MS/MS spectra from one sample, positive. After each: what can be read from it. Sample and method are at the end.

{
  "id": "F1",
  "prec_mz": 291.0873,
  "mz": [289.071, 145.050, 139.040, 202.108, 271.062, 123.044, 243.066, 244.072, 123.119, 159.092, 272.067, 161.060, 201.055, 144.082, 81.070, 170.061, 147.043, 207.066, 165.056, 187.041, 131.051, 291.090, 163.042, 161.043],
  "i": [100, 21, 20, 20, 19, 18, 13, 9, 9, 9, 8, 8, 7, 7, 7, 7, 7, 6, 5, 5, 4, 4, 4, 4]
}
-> Ion formula C15H15O6+; adduct and structure open. RT 182 s.

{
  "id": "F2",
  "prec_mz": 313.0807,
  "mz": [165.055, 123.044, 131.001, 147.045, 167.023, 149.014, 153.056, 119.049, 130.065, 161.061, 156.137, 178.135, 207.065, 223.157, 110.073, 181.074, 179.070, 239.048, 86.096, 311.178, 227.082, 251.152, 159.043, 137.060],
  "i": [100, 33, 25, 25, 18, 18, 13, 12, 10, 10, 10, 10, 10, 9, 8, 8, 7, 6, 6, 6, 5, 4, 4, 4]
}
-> Tentative composition C14H14N2NaO5+. Another ion of the same compound would help confirm this. Confidence 0.67. RT 188 s.
Annotated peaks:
119.049 C8H7O+
123.044 C7H7O2+
130.065 C9H8N+
137.060 C8H9O2+
159.043 C10H7O2+
165.055 C9H9O3+
179.070 C10H11O3+
181.074 C10H10N2Na+
207.065 C11H11O4+
227.082 C13H11N2O2+

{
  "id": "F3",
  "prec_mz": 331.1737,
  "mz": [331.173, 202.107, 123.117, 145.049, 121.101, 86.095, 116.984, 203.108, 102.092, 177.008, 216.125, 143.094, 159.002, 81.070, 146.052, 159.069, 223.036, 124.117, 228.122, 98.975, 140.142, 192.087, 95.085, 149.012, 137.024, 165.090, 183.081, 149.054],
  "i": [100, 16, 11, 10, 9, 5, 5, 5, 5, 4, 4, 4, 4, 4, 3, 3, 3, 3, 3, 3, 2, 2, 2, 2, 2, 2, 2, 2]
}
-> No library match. Formula: undetermined. Small ions: 140.142 C9H18N+, 123.117 C9H15+, 121.101 C9H13+, 102.092 C5H12NO+, 95.085 C7H11+, 81.070 C6H9+. RT 195 s.

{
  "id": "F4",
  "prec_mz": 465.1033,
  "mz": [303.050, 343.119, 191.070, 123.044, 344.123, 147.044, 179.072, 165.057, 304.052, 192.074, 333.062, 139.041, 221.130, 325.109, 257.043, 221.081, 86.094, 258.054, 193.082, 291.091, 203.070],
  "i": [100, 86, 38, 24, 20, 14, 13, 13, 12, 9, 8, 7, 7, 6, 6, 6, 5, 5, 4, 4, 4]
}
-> Ion formula C21H21O12+; adduct and structure open. Likely class: Flavonoids. A better scan would help confirm this. Confidence 0.90. RT 201 s.
Annotated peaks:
123.044 C7H7O2+
147.044 C9H7O2+
191.070 C11H11O3+
203.070 C12H11O3+
221.081 C12H13O4+
303.050 C15H11O7+

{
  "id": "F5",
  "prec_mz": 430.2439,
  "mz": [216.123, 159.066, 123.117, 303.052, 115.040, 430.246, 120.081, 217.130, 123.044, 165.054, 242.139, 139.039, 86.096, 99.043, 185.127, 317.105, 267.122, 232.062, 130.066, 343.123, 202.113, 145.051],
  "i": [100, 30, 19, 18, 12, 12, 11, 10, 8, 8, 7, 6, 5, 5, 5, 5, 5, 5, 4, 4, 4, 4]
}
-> [M+H]+ of C21H35NO8, probably COC(=O)CCC(=O)OCCN1C(C)(C)CC(OC(=O)CCC(=O)OC)CC1(C)C. A better scan would help confirm this. Confidence 0.72. RT 205 s.
Annotated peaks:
86.096 C5H12N+
99.043 C5H7O2+
115.040 C5H7O3+ (piece *C(=O)CCC(=O)OC)
120.081 C8H10N+
123.044 C7H7O2+
123.117 C9H15+
130.066 C9H8N+
139.039 C7H7O3+
165.054 C9H9O3+
216.123 C10H18NO4+
242.139 C12H20NO4+
267.122 C14H19O5+
430.246 precursor
Candidates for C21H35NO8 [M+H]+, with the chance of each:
COC(=O)CCC(=O)OCCN1C(C)(C)CC(OC(=O)CCC(=O)OC)CC1(C)C 0.72
none of these 0.28

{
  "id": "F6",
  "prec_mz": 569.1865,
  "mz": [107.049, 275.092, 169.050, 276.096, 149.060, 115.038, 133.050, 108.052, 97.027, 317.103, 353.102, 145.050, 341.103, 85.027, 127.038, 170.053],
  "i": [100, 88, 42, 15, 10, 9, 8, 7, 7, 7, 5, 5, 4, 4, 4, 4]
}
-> Ion C26H33O14+, likely [M+H]+ of C26H32O14; structure open. Likely class: Flavonoids. Confidence 1.00. RT 209 s.
Annotated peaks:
85.027 C4H5O2+
107.049 C7H7O+
115.038 C5H7O3+
127.038 C6H7O3+
133.050 C5H9O4+
145.050 C6H9O4+
149.060 C9H9O2+
169.050 C8H9O4+
Candidates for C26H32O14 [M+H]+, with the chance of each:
O=C(CCc1ccc(O)cc1)c1c(O)cc(O)cc1OC1OC(COC2OCC(O)C(O)C2O)C(O)C(O)C1O 0.30
Phloretin xylosyl-galactoside, O=C(CCc1ccc(O)cc1)c1c(O)cc(O)cc1OC1OC(CO)C(O)C(O)C1OC1OC(CO)C(O)C1O 0.04
none of these 0.66

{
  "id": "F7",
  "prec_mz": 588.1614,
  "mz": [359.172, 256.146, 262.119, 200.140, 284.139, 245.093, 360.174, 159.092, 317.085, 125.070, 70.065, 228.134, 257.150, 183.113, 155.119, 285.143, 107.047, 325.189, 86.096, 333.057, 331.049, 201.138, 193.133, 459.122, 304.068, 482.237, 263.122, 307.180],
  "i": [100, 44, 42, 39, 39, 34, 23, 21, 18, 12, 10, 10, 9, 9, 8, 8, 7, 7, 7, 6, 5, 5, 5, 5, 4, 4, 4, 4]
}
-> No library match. Formula: undetermined. Small ions: 86.096 C5H12N+, 70.065 C4H8N+. RT 210 s.

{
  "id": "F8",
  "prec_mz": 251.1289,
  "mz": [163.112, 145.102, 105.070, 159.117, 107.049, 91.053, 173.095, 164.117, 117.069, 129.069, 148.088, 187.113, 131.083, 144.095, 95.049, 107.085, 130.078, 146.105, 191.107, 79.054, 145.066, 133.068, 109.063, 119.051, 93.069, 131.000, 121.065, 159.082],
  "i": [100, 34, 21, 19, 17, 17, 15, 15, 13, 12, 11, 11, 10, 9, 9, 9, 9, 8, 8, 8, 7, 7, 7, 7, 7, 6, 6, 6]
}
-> Ion C14H19O4+, likely [M+H]+ of C14H18O4; structure open. Confidence 0.74. RT 216 s.
Annotated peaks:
79.054 C6H7+
91.053 C7H7+
93.069 C7H9+
95.049 C6H7O+
105.070 C8H9+
107.049 C7H7O+
107.085 C8H11+
117.069 C9H9+
121.065 C8H9O+
129.069 C10H9+
145.102 C11H13+
148.088 C10H12O+•
159.117 C12H15+
163.112 C11H15O+
173.095 C12H13O+
191.107 C12H15O2+

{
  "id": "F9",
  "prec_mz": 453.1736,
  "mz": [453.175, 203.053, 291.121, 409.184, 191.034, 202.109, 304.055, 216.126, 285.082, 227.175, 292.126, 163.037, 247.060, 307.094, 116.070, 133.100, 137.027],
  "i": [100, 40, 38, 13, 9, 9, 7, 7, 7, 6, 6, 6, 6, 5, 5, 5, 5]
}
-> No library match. Formula: undetermined. Small ions: 116.070 C5H10NO2+. RT 216 s.

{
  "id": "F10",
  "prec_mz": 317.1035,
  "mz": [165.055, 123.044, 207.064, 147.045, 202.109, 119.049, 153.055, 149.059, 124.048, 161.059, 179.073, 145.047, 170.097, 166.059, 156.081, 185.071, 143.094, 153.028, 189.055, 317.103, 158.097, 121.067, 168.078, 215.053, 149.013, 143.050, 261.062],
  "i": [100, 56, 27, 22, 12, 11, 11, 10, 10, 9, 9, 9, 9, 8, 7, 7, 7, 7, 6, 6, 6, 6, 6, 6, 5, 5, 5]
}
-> Ion C17H17O6+, likely [M+H]+ of C17H16O6; structure open. Confidence 0.70. RT 226 s.
Annotated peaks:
119.049 C8H7O+
123.044 C7H7O2+
143.050 C10H7O+
149.059 C9H9O2+
153.055 C8H9O3+
161.059 C10H9O2+
165.055 C9H9O3+
207.064 C11H11O4+
317.103 precursor

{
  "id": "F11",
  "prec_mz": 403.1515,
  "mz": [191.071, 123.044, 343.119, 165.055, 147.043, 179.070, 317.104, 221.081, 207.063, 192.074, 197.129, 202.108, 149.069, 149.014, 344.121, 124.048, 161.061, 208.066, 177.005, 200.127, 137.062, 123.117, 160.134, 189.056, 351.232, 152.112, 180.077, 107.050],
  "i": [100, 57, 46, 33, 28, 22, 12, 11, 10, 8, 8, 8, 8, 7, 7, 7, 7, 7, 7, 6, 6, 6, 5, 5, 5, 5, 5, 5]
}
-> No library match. Formula: undetermined. Small ions: 123.117 C9H15+, 123.044 C7H7O2+. RT 230 s.

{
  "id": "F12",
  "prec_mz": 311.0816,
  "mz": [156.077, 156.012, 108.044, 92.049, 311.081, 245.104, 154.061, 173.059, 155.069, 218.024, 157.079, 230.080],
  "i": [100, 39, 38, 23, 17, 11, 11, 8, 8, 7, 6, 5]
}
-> [M+H]+ of C12H14N4O4S, probably Sulfadimethoxine, COc1cc(NS(=O)(=O)c2ccc(N)cc2)nc(OC)n1. Likely class: Benzene and substituted derivatives. Confidence 0.79. RT 232 s.
Annotated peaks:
92.049 C6H6N+ (piece *c1ccc(N)cc1)
108.044 C6H6NO+
154.061 C6H8N3O2+ (piece *Nc1cc(OC)nc(OC)n1)
156.012 C6H6NO2S+ (piece *S(=O)(=O)c1ccc(N)cc1)
156.077 C6H10N3O2+ (piece *Nc1cc(OC)nc(OC)n1)
218.024 C6H8N3O4S+ (piece *S(=O)(=O)Nc1cc(OC)nc(OC)n1)
245.104 C12H13N4O2+
311.081 precursor
Candidates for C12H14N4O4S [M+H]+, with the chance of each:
Sulfadimethoxine, COc1cc(NS(=O)(=O)c2ccc(N)cc2)nc(OC)n1 0.79
sulphamoprine, COc1cc(OC)nc(NS(=O)(=O)c2ccc(N)cc2)n1 0.09
Sulfadoxine, COc1ncnc(NS(=O)(=O)c2ccc(N)cc2)c1OC 0.05
none of these 0.07

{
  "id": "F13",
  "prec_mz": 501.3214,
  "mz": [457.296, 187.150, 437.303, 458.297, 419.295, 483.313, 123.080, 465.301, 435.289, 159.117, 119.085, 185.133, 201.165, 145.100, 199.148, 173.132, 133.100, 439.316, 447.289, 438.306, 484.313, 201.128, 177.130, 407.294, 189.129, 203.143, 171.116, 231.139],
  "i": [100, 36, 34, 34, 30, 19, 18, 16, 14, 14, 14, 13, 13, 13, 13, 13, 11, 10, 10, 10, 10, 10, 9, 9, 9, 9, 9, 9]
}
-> Ion C30H45O6+, likely [M+H]+ of C30H44O6; structure open. Confidence 0.77. RT 254 s.
Annotated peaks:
119.085 C9H11+
123.080 C8H11O+
145.100 C11H13+
159.117 C12H15+
171.116 C13H15+
173.132 C13H17+
185.133 C14H17+
199.148 C15H19+
203.143 C14H19O+
407.294 C28H39O2+
419.295 C29H39O2+
435.289 C29H39O3+
437.303 C29H41O3+
447.289 C30H39O3+
457.296 C28H41O5+
465.301 C30H41O4+

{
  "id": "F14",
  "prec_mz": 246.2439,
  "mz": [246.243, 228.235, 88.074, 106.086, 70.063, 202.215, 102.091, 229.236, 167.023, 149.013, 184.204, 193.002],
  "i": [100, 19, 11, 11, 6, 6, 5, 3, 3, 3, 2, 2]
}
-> Ion formula C14H32NO2+; adduct and structure open. A better scan would help confirm this. RT 272 s.

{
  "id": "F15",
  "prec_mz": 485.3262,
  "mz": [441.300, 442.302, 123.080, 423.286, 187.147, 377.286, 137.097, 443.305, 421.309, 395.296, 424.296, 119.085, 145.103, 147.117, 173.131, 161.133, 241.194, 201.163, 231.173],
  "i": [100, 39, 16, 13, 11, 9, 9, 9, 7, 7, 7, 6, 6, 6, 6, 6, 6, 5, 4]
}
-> Ion C30H45O5+, likely [M+H]+ of C30H44O5; structure open. Confidence 0.70. RT 337 s.
Annotated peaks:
119.085 C9H11+
123.080 C8H11O+
137.097 C9H13O+
147.117 C11H15+
161.133 C12H17+
173.131 C13H17+
187.147 C14H19+
201.163 C15H21+
231.173 C16H23O+
241.194 C18H25+
421.309 C29H41O2+
441.300 C28H41O4+
Candidates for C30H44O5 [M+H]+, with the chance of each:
CC1(C(=O)O)CCC2(C)CCC3(C)C(=CC(=O)C4C5(C)CCC(=O)OC(C)(C)C5CCC43C)C2C1 0.09
CC1(C(=O)O)CCC2(C)CCC3(C)C(CC(=O)C4C5(C)C=C(O)C(=O)C(C)(C)C5CCC43C)C2C1 0.05
none of these 0.86

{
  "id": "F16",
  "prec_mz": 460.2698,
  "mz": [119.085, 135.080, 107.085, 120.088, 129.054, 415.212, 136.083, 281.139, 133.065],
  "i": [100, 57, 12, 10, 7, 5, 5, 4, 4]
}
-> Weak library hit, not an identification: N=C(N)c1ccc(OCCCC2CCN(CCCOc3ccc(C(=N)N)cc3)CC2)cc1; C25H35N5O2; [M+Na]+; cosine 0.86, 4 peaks. Formula: undetermined. Small ions: 135.080 C9H11O+, 129.054 C6H9O3+, 119.085 C9H11+, 107.085 C8H11+. RT 348 s.

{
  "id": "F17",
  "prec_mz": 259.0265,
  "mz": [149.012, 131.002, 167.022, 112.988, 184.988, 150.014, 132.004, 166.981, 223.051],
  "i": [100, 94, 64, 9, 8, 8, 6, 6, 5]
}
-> Likely metal adduct ion. Confidence 0.82. RT 364 s.

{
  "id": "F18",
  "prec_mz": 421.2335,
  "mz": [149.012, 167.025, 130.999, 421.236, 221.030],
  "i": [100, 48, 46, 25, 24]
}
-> [M+Na]+ of C18H39O7P, probably Tri(butoxyethyl)phosphate, CCCCOCCOP(=O)(OCCOCCCC)OCCOCCCC. Likely class: Organic phosphoric acids and derivatives. A better scan would help confirm this. Confidence 0.85. RT 412 s.
Candidates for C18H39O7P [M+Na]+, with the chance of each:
Tri(butoxyethyl)phosphate, CCCCOCCOP(=O)(OCCOCCCC)OCCOCCCC 0.85
none of these 0.15

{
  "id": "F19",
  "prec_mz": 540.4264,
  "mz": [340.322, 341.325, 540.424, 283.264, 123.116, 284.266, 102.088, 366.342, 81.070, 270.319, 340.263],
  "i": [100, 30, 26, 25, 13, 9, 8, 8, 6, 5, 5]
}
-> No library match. Formula: undetermined. Small ions: 123.116 C9H15+, 81.070 C6H9+. RT 444 s.

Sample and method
Source given for the study: food metagenome
Acquired on: maXis
Extract: methanol
Method: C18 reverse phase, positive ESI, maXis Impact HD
Latitude and longitude as deposited: 33.09 N, 116.64 W
Material: particulate matter from fermenting juice
Time: day 13 of fermentation
Strain: apple variety Granny
Title: GFOP - Food - Plate1-26;28
Tags: Food, Global FoodOmics, GFOP, Beverage
Accession: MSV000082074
